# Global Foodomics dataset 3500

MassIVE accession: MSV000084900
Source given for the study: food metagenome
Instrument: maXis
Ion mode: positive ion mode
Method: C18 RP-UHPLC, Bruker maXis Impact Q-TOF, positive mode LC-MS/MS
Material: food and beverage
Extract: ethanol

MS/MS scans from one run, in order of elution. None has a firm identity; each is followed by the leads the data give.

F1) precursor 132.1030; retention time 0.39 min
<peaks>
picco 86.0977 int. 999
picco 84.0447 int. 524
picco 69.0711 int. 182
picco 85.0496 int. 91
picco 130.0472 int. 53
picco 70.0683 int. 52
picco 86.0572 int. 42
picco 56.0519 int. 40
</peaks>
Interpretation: Tentatively Leucine, CC(C)CC(N)C(=O)O or a related isomer (C6H13NO2, [M+H]+).
Chance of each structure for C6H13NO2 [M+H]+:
0.61 Leucine, CC(C)CC(N)C(=O)O
0.05 Isoleucine, CCC(C)C(N)C(=O)O
0.34 none of these
Peaks:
69.0711 C5H9+
84.0447 C4H6NO+
86.0977 C5H12N+

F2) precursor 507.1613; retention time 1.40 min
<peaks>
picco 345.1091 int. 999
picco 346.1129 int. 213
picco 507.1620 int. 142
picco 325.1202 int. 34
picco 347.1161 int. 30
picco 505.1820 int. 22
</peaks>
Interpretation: C23H27N2O11+; most likely C23H26N2O11 as [M+H]+. No structure assigned.
Chance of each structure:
0.09 2-Decarboxybetanin, O=C(O)C1=CC(=CC=[N+]2CCc3cc(OC4OC(CO)C(O)C(O)C4O)c(O)cc32)CC(C(=O)O)N1 as [M]+
0.07 O=C(O)C1CC(C=CN2c3cc(O)c(OC4OC(CO)C(O)C(O)C4O)cc3CC2C(=O)O)=CC=N1 as [M+H]+
0.84 none of these
Peaks:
345.1091 C17H17N2O6+
507.1620 C23H27N2O11+ (precursor)

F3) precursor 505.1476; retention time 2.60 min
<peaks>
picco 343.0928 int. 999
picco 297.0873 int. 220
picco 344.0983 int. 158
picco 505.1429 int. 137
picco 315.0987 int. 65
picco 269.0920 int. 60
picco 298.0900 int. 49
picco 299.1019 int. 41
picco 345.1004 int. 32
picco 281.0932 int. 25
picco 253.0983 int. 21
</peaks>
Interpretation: C23H25N2O11+; most likely C23H24N2O11 as [M+H]+. No structure assigned.
Chance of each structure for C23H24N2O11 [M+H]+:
0.11 O=C(O)c1cc(C=CN2CCc3cc(OC4OC(CO)C(O)C(O)C4O)c(O)cc32)cc(C(=O)O)n1
0.10 O=C(O)c1cc(C=CN2c3cc(O)c(OC4OC(CO)C(O)C(O)C4O)cc3CC2C(=O)O)ccn1
0.79 none of these
Peaks:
269.0920 C15H13N2O3+
315.0987 C16H15N2O5+
343.0928 C17H15N2O6+

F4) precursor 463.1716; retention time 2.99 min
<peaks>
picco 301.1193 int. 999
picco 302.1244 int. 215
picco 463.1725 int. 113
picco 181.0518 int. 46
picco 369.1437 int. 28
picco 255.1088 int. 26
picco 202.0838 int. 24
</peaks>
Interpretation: C22H27N2O9+; most likely C22H26N2O9 as [M+H]+. No structure assigned. A better scan would help confirm this.
Peaks:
181.0518 C9H9O4+
301.1193 C16H17N2O4+
463.1725 C22H27N2O9+ (precursor)

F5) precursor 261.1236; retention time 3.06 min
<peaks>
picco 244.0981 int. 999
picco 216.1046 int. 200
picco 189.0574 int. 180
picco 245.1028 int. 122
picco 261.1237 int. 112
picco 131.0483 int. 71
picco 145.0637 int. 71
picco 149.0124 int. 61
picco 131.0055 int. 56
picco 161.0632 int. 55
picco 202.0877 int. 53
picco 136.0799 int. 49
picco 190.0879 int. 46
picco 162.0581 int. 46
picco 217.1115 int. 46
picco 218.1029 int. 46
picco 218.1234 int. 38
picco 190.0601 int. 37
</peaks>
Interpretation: C14H17N2O3+; most likely C14H16N2O3 as [M+H]+. No structure assigned.
Peaks:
131.0483 C9H7O+
145.0637 C5H9N2O3+
162.0581 C9H8NO2+
189.0574 C11H9O3+
190.0879 C11H12NO2+
202.0877 C12H12NO2+
216.1046 C13H14NO2+
244.0981 C14H14NO3+
261.1237 C14H17N2O3+ (precursor)

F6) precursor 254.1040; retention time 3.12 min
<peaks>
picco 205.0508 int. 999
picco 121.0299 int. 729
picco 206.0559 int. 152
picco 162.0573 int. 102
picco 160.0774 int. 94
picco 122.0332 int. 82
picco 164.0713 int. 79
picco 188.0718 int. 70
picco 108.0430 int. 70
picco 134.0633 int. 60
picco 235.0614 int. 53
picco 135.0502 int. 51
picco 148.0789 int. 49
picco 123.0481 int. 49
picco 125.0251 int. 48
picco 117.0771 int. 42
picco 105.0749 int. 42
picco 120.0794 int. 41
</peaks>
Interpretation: Formula candidates: C12H16NO5+ 0.68. Under C12H16NO5+: peaks explained: 205.0508 C11H9O4+, 188.0718 C11H10NO2+, 164.0713 C9H10NO2+, 162.0573 C9H8NO2+, 160.0774 C10H10NO+, 125.0251 C6H5O3+, 121.0299 C7H5O2+. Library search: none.

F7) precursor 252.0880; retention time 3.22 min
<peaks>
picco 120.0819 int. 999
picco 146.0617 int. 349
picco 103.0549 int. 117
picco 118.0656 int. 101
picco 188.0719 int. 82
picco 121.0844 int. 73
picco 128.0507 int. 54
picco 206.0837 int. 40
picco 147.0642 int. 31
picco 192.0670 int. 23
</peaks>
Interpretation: [M+H]+ of C12H13NO5; best candidate, uncertain: n-carboxyacetyl-d-phenylalanine, O=C(O)CC(=O)NC(Cc1ccccc1)C(=O)O.
Chance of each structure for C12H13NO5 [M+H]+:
0.52 n-carboxyacetyl-d-phenylalanine, O=C(O)CC(=O)NC(Cc1ccccc1)C(=O)O
0.48 none of these
Peaks:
103.0549 C8H7+
118.0656 C8H8N+
120.0819 C8H10N+
128.0507 C9H6N+
146.0617 C9H8NO+
188.0719 C11H10NO2+
206.0837 C11H12NO3+

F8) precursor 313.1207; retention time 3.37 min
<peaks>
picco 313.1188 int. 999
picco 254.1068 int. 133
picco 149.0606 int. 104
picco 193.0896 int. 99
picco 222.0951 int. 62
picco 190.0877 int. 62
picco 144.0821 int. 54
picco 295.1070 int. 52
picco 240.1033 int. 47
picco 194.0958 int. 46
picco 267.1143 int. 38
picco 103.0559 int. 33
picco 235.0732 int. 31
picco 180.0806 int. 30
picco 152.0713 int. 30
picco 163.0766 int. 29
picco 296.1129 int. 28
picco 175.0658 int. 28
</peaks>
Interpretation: Tentative composition C17H17N2O4+.
Peaks:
103.0559 C8H7+
144.0821 C10H10N+
149.0606 C9H9O2+
152.0713 C8H10NO2+
163.0766 C10H11O2+
180.0806 C13H10N+
190.0877 C11H12NO2+
222.0951 C15H12NO+
235.0732 C11H11N2O4+
240.1033 C15H14NO2+
267.1143 C16H15N2O2+
295.1070 C17H15N2O3+
313.1188 C17H17N2O4+ (precursor)

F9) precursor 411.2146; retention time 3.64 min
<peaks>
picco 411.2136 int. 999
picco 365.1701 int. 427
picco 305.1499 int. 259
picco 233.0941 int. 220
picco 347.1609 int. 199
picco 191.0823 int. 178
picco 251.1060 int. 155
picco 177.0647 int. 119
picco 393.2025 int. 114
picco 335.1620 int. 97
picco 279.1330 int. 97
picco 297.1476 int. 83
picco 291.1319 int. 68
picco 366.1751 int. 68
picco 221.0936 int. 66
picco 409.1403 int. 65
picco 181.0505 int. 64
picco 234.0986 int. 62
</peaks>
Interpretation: Mass differences fit H2O to 393.2025. Formula candidates: C20H31N2O7+ 0.62. The first would be C20H30N2O7 as [M+H]+. Under C20H31N2O7+: peaks explained: 393.2025 C20H29N2O6+, 365.1701 C18H25N2O6+, 347.1609 C18H23N2O5+, 335.1620 C17H23N2O5+, 305.1499 C16H21N2O4+, 233.0941 C12H13N2O3+, 221.0936 C11H13N2O3+, 191.0823 C10H11N2O2+, 181.0505 C9H9O4+. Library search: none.

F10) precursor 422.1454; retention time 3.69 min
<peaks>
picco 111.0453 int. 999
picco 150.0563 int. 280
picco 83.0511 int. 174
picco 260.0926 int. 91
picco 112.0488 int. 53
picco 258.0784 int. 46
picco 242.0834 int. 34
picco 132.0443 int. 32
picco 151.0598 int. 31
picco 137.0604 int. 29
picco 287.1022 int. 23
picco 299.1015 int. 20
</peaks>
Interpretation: Formula candidates: C20H24NO9+ 0.50. The first would be C20H20O9 as [M+NH4]+. Under C20H24NO9+: main product ions: 260.0926 C14H14NO4+, 258.0784 C14H12NO4+, 150.0563 C8H8NO2+, 111.0453 C6H7O2+, 83.0511 C5H7O+. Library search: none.

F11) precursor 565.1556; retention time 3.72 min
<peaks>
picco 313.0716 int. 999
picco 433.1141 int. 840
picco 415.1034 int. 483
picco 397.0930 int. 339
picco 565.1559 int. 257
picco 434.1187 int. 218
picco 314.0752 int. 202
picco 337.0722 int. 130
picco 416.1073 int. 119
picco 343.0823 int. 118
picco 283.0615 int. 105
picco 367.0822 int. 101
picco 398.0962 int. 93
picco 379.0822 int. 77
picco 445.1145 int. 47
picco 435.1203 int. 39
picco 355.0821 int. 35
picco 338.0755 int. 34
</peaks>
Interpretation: Tentatively O=c1cc(-c2ccc(O)cc2)oc2c(C3OC(CO)C(O)C(O)C3OC3OC(CO)C(O)C3O)c(O)cc(O)c12 or a related isomer (C26H28O14, [M+H]+). Class: Flavonoids.
Chance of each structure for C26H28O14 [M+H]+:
0.10 Isovitexin 2''-O-arabinoside, O=c1cc(-c2ccc(O)cc2)oc2cc(O)c(C3OC(CO)C(O)C(O)C3OC3OCC(O)C(O)C3O)c(O)c12
0.06 O=c1cc(-c2ccc(O)cc2)oc2c(C3OC(CO)C(O)C(O)C3OC3OCC(O)C(O)C3O)c(O)cc(O)c12
0.04 O=c1cc(-c2ccc(O)cc2)oc2c(C3OC(CO)C(O)C(O)C3OC3OC(CO)C(O)C3O)c(O)cc(O)c12
0.80 none of these
Peaks:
283.0615 C16H11O5+
313.0716 C17H13O6+
337.0722 C19H13O6+
343.0823 C18H15O7+
367.0822 C20H15O7+
397.0930 C21H17O8+
415.1034 C21H19O9+
433.1141 C21H21O10+
445.1145 C22H21O10+
565.1559 C26H29O14+ (precursor)

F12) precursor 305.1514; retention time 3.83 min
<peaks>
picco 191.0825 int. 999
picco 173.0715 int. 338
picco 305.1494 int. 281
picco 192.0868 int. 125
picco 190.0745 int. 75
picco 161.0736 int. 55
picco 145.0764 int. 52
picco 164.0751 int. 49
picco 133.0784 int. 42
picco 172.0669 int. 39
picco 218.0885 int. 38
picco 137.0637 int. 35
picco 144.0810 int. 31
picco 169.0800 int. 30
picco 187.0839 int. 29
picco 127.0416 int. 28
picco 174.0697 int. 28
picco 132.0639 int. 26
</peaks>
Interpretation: Tentative composition C16H21N2O4+. A better scan would help confirm this.
Peaks:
133.0784 C8H9N2+
145.0764 C9H9N2+
161.0736 C9H9N2O+
173.0715 C10H9N2O+
191.0825 C10H11N2O2+
305.1494 C16H21N2O4+ (precursor)

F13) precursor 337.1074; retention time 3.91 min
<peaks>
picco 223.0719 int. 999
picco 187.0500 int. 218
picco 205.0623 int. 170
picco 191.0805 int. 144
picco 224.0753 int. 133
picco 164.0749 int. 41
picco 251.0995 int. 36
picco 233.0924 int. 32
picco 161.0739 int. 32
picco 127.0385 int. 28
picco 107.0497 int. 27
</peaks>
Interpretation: Tentative composition C18H18NaO5+. A better scan would help confirm this.

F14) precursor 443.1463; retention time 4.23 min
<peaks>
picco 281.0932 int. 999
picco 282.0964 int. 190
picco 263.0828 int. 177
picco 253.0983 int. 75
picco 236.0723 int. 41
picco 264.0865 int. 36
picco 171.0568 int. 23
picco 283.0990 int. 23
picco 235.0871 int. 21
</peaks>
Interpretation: C22H23N2O8+; most likely C22H22N2O8 as [M+H]+. No structure assigned.
Peaks:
236.0723 C15H10NO2+
253.0983 C15H13N2O2+
263.0828 C16H11N2O2+
281.0932 C16H13N2O3+

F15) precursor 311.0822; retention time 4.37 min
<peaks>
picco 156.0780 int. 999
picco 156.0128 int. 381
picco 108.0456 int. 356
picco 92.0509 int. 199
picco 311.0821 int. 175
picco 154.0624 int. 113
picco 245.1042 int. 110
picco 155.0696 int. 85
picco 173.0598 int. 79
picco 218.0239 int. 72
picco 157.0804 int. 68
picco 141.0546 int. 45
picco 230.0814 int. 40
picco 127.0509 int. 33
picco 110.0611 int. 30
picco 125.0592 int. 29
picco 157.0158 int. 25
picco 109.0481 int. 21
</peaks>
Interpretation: Likely Sulfadimethoxine, COc1cc(NS(=O)(=O)c2ccc(N)cc2)nc(OC)n1 (C12H14N4O4S, [M+H]+).
Chance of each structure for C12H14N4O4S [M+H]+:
0.79 Sulfadimethoxine, COc1cc(NS(=O)(=O)c2ccc(N)cc2)nc(OC)n1
0.09 sulphamoprine, COc1cc(OC)nc(NS(=O)(=O)c2ccc(N)cc2)n1
0.05 Sulfadoxine, COc1ncnc(NS(=O)(=O)c2ccc(N)cc2)c1OC
0.07 none of these
Peaks:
92.0509 C6H6N+ from *c1ccc(N)cc1
108.0456 C6H6NO+
141.0546 C7H9O3+
154.0624 C6H8N3O2+ from *Nc1cc(OC)nc(OC)n1
156.0128 C6H6NO2S+ from *S(=O)(=O)c1ccc(N)cc1
156.0780 C6H10N3O2+ from *Nc1cc(OC)nc(OC)n1
245.1042 C12H13N4O2+
311.0821 C12H15N4O4S+ (precursor)

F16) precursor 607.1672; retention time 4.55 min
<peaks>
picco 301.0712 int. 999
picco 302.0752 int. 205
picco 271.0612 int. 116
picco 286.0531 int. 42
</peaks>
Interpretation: Tentative composition C28H31O15+. Class: Flavonoids.
Chance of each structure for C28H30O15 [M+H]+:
0.30 Oxytroflavoside D, COc1cc(O)c2c(=O)c(OC3OC(COC(=O)CC(C)(O)CC(=O)O)C(O)C(O)C3O)c(-c3ccc(O)cc3)oc2c1
0.06 COc1cc(-c2cc(=O)c3c(O)cc(O)cc3o2)ccc1OC1OC(COC(=O)CC(C)(O)CC(=O)O)C(O)C(O)C1O
0.64 none of these
Peaks:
271.0612 C15H11O5+
301.0712 C16H13O6+

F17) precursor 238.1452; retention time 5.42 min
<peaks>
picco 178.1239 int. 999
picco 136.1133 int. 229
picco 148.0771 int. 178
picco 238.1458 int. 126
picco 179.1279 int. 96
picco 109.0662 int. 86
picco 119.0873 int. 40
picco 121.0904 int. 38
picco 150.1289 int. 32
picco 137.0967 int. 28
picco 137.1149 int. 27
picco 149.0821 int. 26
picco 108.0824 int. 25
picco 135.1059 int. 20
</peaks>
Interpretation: C13H20NO3+; most likely C13H19NO3 as [M+H]+. No structure assigned.
Peaks:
109.0662 C7H9O+
136.1133 C9H14N+
148.0771 C9H10NO+
178.1239 C11H16NO+
238.1458 C13H20NO3+ (precursor)

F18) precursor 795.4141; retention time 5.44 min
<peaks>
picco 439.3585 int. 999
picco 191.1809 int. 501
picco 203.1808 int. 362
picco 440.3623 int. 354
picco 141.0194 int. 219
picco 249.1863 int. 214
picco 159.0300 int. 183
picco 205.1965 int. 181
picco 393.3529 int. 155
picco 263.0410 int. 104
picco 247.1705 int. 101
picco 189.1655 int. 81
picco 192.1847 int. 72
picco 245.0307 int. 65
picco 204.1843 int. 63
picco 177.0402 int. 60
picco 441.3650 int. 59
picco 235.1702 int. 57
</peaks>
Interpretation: Tentatively Betavulgaroside IV, CC1(C)CCC2(C(=O)O)CCC3(C)C(=CCC4C5(C)CCC(OC6OC(C(=O)O)C(O)C(OC(OCC(=O)O)C(O)C(=O)O)C6O)C(C)(C)C5CCC43C)C2C1 or a related isomer (C41H62O15, [M+H]+).
Chance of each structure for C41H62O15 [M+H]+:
0.44 Betavulgaroside IV, CC1(C)CCC2(C(=O)O)CCC3(C)C(=CCC4C5(C)CCC(OC6OC(C(=O)O)C(O)C(OC(OCC(=O)O)C(O)C(=O)O)C6O)C(C)(C)C5CCC43C)C2C1
0.56 none of these
Peaks:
141.0194 C6H5O4+
159.0300 C6H7O5+
177.0402 C6H9O6+
189.1655 C14H21+
191.1809 C14H23+
203.1808 C15H23+
205.1965 C15H25+
235.1702 C15H23O2+
245.0307 C9H9O8+
247.1705 C16H23O2+
249.1863 C16H25O2+
263.0410 C9H11O9+
393.3529 C29H45+
439.3585 C30H47O2+

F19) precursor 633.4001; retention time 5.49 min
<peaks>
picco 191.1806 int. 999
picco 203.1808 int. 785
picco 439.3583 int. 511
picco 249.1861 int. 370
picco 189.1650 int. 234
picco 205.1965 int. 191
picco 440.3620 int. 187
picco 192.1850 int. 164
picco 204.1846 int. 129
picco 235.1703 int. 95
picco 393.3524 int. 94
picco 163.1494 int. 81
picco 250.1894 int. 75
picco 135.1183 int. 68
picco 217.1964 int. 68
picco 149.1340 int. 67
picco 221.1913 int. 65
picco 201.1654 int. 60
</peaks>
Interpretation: Likely Calenduloside E, CC1(C)CCC2(C(=O)O)CCC3(C)C(=CCC4C5(C)CCC(OC6OC(C(=O)O)C(O)C(O)C6O)C(C)(C)C5CCC43C)C2C1 or a close isomer (C36H56O9, [M+H]+). Class: Prenol lipids.
Chance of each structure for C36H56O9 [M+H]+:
0.79 Calenduloside E, CC1(C)CCC2(C(=O)O)CCC3(C)C(=CCC4C5(C)CCC(OC6OC(C(=O)O)C(O)C(O)C6O)C(C)(C)C5CCC43C)C2C1
0.04 CC1CCC2(C(=O)O)CCC3(C)C(=CCC4C5(C)CCC(OC(=O)C(O)C(O)C(O)C(O)C=O)C(C)(C)C5CCC43C)C2C1C
0.17 none of these
Peaks:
135.1183 C10H15+
149.1340 C11H17+
163.1494 C12H19+
189.1650 C14H21+
191.1806 C14H23+
201.1654 C15H21+
203.1808 C15H23+
205.1965 C15H25+
217.1964 C16H25+
221.1913 C15H25O+
235.1703 C15H23O2+
249.1861 C16H25O2+
393.3524 C29H45+
439.3583 C30H47O2+

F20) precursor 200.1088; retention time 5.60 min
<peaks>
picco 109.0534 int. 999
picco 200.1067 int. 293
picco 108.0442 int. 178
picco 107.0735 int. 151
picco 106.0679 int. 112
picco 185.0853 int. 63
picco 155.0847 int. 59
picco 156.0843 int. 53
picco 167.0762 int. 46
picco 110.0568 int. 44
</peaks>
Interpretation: Tentatively 3-(4-methylanilino)phenol, Cc1ccc(Nc2cccc(O)c2)cc1 or a related isomer (C13H13NO, [M+H]+). Class: Benzene and substituted derivatives.
Peaks:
108.0442 C6H6NO+
200.1067 C13H14NO+ (precursor)

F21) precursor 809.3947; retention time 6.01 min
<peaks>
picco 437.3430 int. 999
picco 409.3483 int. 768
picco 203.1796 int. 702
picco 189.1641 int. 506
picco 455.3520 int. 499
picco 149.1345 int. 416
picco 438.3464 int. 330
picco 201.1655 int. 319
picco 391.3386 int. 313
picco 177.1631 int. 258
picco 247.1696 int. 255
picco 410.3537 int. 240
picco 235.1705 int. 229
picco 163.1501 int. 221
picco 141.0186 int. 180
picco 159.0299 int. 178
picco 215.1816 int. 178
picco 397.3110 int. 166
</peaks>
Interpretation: Tentative composition C41H61O16+.
Chance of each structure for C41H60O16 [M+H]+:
0.13 CC1(C)CCC2(C(=O)O)CCC3(C)C(=CCC4C5(C)CCC(OC6OC(C(=O)O)C7OC(O)(C(=O)O)C(OCC(=O)O)OC7C6O)C(C)(CO)C5CCC43C)C2C1 (in silico)
0.87 none of these
Peaks:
141.0186 C6H5O4+
149.1345 C11H17+
159.0299 C6H7O5+
163.1501 C12H19+
177.1631 C13H21+
189.1641 C14H21+
201.1655 C15H21+
203.1796 C15H23+
215.1816 C16H23+
235.1705 C15H23O2+
247.1696 C16H23O2+
391.3386 C29H43+
397.3110 C27H41O2+
409.3483 C29H45O+
437.3430 C30H45O2+
455.3520 C30H47O3+

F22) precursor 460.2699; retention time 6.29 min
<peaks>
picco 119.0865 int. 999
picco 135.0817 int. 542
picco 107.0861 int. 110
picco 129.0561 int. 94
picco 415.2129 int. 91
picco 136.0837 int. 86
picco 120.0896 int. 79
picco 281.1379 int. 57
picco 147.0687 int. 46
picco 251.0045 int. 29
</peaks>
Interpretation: No formula scored well. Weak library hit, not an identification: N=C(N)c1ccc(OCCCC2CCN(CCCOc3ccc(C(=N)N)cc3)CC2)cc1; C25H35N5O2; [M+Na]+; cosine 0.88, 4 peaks.

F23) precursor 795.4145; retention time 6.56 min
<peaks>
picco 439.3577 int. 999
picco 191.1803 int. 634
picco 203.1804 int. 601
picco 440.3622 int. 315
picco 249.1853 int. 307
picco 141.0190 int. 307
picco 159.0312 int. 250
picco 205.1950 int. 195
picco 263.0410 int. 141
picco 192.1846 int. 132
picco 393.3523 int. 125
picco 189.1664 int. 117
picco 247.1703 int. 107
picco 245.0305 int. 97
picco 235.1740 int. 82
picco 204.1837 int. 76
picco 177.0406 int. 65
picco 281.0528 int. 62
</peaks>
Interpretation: Tentatively Betavulgaroside IV, CC1(C)CCC2(C(=O)O)CCC3(C)C(=CCC4C5(C)CCC(OC6OC(C(=O)O)C(O)C(OC(OCC(=O)O)C(O)C(=O)O)C6O)C(C)(C)C5CCC43C)C2C1 or a related isomer (C41H62O15, [M+H]+).
Chance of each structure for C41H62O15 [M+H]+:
0.40 Betavulgaroside IV, CC1(C)CCC2(C(=O)O)CCC3(C)C(=CCC4C5(C)CCC(OC6OC(C(=O)O)C(O)C(OC(OCC(=O)O)C(O)C(=O)O)C6O)C(C)(C)C5CCC43C)C2C1
0.60 none of these
Peaks:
141.0190 C6H5O4+
159.0312 C6H7O5+
177.0406 C6H9O6+
189.1664 C14H21+
191.1803 C14H23+
203.1804 C15H23+
205.1950 C15H25+
245.0305 C9H9O8+
247.1703 C16H23O2+
249.1853 C16H25O2+
263.0410 C9H11O9+
281.0528 C9H13O10+
393.3523 C29H45+
439.3577 C30H47O2+

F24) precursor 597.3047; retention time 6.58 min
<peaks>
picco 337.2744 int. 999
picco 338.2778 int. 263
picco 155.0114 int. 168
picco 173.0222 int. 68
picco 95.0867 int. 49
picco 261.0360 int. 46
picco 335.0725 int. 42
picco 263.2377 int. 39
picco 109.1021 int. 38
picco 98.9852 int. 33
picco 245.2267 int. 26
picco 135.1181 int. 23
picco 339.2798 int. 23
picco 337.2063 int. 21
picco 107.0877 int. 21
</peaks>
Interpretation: A weak lead: LPI 18:2, C27H49O12P, [M+H]+.
Peaks:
95.0867 C7H11+
155.0114 C3H8O5P+
173.0222 C3H10O6P+
335.0725 C9H20O11P+
337.2744 C21H37O3+

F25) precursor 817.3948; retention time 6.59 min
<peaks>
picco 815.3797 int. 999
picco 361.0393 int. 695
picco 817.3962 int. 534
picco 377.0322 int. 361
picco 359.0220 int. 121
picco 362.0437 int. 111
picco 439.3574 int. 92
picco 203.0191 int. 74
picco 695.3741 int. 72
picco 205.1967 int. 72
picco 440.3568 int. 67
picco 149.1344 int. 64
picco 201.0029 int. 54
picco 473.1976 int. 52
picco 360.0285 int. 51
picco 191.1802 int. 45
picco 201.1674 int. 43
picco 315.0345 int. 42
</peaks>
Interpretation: Composition C41H62NaO15+; not identified further. Class: Prenol lipids.
Peaks:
149.1344 C11H17+
201.1674 C15H21+
473.1976 C20H34NaO11+
817.3962 C41H62NaO15+ (precursor)
